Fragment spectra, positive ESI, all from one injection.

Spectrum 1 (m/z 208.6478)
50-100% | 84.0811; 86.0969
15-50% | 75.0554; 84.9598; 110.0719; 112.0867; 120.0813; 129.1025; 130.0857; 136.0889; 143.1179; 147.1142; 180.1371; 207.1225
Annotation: Unknown. It comes off at 0.9 min.

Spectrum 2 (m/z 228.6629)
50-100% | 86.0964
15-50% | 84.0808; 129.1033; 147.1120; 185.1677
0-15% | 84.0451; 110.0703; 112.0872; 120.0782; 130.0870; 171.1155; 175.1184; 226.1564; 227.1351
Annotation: No annotation. It comes off at 0.9 min.

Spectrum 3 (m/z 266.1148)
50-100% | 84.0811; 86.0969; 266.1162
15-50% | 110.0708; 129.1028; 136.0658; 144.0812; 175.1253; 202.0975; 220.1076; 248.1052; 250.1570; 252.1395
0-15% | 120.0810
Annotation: Formula candidates: C12H16N3O4+, score 0.58. If right, neutral C12H15N3O4, [M+H]+. Under C12H16N3O4+: assigned ions: 220.1076 C11H14N3O2+, 202.0975 C11H12N3O+, 144.0812 C10H10N+, 129.1028 C6H13N2O+, 120.0810 C8H10N+, 110.0708 C5H8N3+, 86.0969 C5H12N+, 84.0811 C5H10N+. Precursor loses H2O to 248.1052, CH2O2 + H2O to 202.0975. It comes off at 0.9 min.

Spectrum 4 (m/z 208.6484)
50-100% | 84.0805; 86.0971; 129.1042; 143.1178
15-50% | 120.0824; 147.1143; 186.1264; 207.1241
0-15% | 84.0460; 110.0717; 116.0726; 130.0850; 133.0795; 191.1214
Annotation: Not annotated. It comes off at 0.9 min.

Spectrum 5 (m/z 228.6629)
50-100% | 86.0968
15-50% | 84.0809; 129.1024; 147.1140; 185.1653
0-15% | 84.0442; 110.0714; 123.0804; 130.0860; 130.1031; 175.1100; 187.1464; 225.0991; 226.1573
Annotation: Not annotated. It comes off at 0.9 min.

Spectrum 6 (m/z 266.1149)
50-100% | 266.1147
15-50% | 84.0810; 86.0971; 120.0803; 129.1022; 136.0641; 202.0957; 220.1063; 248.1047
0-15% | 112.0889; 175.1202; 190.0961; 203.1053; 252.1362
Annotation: Ion formula probably C12H16N3O4+. It comes off at 0.9 min.
Chance of each structure for C12H15N3O4 [M+H]+: O=C(O)C(Cc1cnc[nH]1)NCc1ccc(CO)o1 19% | something else 81%
Peak assignments: m/z 84.0810 C5H10N+ | m/z 86.0971 C5H12N+ | m/z 120.0803 C8H10N+ | m/z 129.1022 C6H13N2O+ | m/z 136.0641 C7H8N2O+• | m/z 203.1053 C11H13N3O+• | m/z 248.1047 C12H14N3O3+ loss of H2O | m/z 266.1147 C12H16N3O4+ (precursor)

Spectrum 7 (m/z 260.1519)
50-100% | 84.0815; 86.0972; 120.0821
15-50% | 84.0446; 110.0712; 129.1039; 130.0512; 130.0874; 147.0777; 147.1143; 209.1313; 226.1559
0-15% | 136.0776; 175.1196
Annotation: Ion formula probably C13H18N5O+. The call may need more than this one scan. It comes off at 0.9 min.
Chance of each structure for C13H17N5O [M+H]+: 1,N6-Hydroxy-epoxyoctenal-adenine, CCCCCC(O)c1cnc2c3[nH]cnc3ncn12 31% | something else 69%
Peak assignments: m/z 84.0446 C4H6NO+ | m/z 84.0815 C5H10N+ | m/z 86.0972 C5H12N+ | m/z 110.0712 C5H8N3+

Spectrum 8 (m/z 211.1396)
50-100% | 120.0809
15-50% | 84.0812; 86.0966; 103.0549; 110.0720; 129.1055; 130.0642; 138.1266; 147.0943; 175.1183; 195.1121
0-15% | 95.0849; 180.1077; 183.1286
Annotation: Precursor loses 2 H2O to 175.1183. It comes off at 1.0 min.

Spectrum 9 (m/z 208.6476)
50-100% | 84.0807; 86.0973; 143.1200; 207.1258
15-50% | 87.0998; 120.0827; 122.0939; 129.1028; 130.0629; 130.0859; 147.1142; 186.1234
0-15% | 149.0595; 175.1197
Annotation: No annotation. It comes off at 1.0 min.

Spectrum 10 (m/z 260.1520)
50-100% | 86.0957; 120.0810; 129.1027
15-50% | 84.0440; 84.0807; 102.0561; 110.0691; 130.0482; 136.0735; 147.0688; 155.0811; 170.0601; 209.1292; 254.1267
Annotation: Formula candidates: C13H18N5O+, score 0.08. Small ions: 129.1027 C6H13N2O+, 102.0561 C4H8NO2+, 86.0957 C5H12N+, 84.0807 C5H10N+, 84.0440 C4H6NO+. Possible markers: 86.0957 (leucine or isoleucine immonium), 84.0807 (lysine or pipecolate immonium), 84.0440 (glutamate or glutamine fragment). It comes off at 1.0 min.

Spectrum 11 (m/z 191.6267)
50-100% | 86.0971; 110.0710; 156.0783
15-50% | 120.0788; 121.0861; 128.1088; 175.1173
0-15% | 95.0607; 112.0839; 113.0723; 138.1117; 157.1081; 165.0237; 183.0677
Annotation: No annotation. It comes off at 1.0 min.

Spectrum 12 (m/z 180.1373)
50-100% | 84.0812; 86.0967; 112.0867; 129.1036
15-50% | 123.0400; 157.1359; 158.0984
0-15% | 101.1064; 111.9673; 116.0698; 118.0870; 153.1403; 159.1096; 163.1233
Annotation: Small ions: 112.0867 C5H10N3+, 86.0967 C5H12N+, 84.0812 C5H10N+. Possible markers: 86.0967 (leucine or isoleucine immonium), 84.0812 (lysine or pipecolate immonium). It comes off at 1.0 min.

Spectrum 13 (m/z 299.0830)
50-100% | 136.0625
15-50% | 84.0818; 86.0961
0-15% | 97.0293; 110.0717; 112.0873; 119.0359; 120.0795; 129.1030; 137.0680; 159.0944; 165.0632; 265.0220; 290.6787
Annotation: Ion formula probably C11H15N4O4S+. The call may need more than this one scan. It comes off at 1.0 min.
Chance of each structure for C11H14N4O4S [M+H]+: 5'-Methylthioinosine, CSCC1OC(n2cnc3c(=O)[nH]cnc32)C(O)C1O 31% | CSC1OC(Cn2cnc3c(=O)[nH]cnc32)C(O)C1O 3% | something else 66%
Peak assignments: m/z 84.0818 C5H10N+ | m/z 86.0961 C5H12N+ | m/z 97.0293 C5H5O2+ | m/z 110.0717 C5H8N3+ | m/z 112.0873 C5H10N3+ | m/z 119.0359 C5H3N4+ | m/z 136.0625 C7H8N2O+•

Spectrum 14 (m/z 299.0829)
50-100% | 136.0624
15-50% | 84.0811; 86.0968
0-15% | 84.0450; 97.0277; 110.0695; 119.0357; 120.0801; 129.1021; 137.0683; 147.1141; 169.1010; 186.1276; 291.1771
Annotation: Ion formula probably C11H15N4O4S+. The call may need more than this one scan. It comes off at 1.0 min.
Chance of each structure for C11H14N4O4S [M+H]+: 5'-Methylthioinosine, CSCC1OC(n2cnc3c(=O)[nH]cnc32)C(O)C1O 42% | CSC1OC(Cn2cnc3c(=O)[nH]cnc32)C(O)C1O 4% | something else 54%
Peak assignments: m/z 84.0450 C4H6NO+ | m/z 84.0811 C5H10N+ | m/z 86.0968 C5H12N+ | m/z 97.0277 C5H5O2+ | m/z 119.0357 C5H3N4+ | m/z 120.0801 C8H10N+ | m/z 136.0624 C7H8N2O+•

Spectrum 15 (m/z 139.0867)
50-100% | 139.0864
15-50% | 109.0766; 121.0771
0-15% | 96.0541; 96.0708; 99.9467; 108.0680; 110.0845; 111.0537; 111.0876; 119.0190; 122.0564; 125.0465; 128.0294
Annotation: C7H11N2O+; most likely C7H10N2O as [M+H]+. No structure assigned. A better scan would help confirm this. It comes off at 1.0 min.
Chance of each structure for C7H10N2O [M+H]+: 2-(3-methylpyrazin-2-yl)ethanol, Cc1nccnc1CCO 14% | something else 86%
Peak assignments: m/z 108.0680 C6H8N2+• | m/z 109.0766 C6H9N2+ loss of CH2O | m/z 121.0771 C7H9N2+ loss of H2O | m/z 139.0864 C7H11N2O+ (precursor)

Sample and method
Source: Eggerthella lenta
Acquired on: maXis
Preparation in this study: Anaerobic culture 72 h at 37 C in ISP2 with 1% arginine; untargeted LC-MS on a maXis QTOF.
Setting: anaerobic, 37 C
Strain: AB8n2
Time: 72 h
Medium: ISP2 with 1% arginine
Method: maXis
Data set: UCSF E lenta cultures of 30 isolates
